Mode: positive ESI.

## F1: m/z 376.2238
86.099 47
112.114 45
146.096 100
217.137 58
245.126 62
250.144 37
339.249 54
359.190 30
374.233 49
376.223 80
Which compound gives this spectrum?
Low-mass fragments fit 146.096 C10H12N+. It comes off at 188 s.

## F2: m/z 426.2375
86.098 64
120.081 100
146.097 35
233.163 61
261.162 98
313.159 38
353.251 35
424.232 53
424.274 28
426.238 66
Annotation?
Low-mass fragments fit 146.097 C10H12N+, 120.081 C8H10N+. It comes off at 192 s.

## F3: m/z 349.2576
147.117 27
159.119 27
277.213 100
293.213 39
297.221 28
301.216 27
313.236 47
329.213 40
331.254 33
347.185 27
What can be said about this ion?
Losses from the precursor: 2 H2O to 313.236. Low-mass fragments fit 147.117 C11H15+. It comes off at 196 s.

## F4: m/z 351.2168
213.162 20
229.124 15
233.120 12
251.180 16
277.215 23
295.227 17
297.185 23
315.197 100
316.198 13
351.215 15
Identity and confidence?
The ion is C20H31O5+. This scan alone may not settle the call. It comes off at 200 s.

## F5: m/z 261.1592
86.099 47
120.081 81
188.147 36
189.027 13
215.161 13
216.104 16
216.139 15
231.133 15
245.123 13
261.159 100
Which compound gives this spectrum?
Ion formula probably C15H21N2O2+. It comes off at 200 s.

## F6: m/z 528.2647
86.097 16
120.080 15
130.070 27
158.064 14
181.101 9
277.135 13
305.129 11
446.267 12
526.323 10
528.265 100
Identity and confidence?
Low-mass fragments fit 120.080 C8H10N+, 86.097 C5H12N+. It comes off at 204 s.

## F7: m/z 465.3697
86.096 9 C5H12N+
110.071 14
156.078 80
180.101 9
303.168 19
448.344 83 C27H46NO4+ (loss of NH3)
449.346 19
463.272 10
463.308 10
465.369 100 precursor
What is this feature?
Ion formula probably C27H49N2O4+. This scan alone may not settle the call. It comes off at 204 s.
Chance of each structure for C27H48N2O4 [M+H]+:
  CC(CCC(=O)NCCCN)C1CCC2C3C(O)C(O)C4CC(O)CCC4(C)C3CCC12C (in silico) 0.11
  CC(CCC(=O)NCCCN)C1C(O)CC2C3C(O)CC4CC(O)CCC4(C)C3CCC21C (in silico) 0.03
  other 0.86

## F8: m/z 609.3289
86.097 29 C5H12N+
359.162 62 C22H21N3O2+•
360.163 27
466.236 80 C28H34O6+•
467.244 36 C28H35O6+
468.249 23 C26H34N3O5+
485.249 26
591.313 56
606.329 21
609.328 100 precursor
Best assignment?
Likely formula C33H44N4O7 ([M+H]+, ion C33H45N4O7+). Class: Tetrapyrroles and derivatives. This scan alone may not settle the call. It comes off at 204 s.

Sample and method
Organism or sample type: Mus musculus
Acquired on: maXis
Treatment: poly I:C, no Streptococcus
Material: cecum
Study: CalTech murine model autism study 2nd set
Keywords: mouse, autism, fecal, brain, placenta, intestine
